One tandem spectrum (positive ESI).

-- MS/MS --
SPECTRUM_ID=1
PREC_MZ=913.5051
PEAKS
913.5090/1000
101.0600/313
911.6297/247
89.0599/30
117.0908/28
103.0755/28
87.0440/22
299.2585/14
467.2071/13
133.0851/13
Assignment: By mass alone: 117.0908 C6H13O2+, 101.0600 C5H9O2+, 89.0599 C4H9O2+. Formula: undetermined. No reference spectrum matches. tR 1616 s.

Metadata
Organism or sample type: Streptomyces
Instrument: maXis
Study design: Paired omics dataset of Pseudomonas, Streptomyces and Nocardia strains grown in different media, with medium controls and blanks. Metabolites were profiled by LC-MS for molecular networking.
Preparation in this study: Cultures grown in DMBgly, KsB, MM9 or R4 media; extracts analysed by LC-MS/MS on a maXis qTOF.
This injection: strain: SW4; medium: R4
Data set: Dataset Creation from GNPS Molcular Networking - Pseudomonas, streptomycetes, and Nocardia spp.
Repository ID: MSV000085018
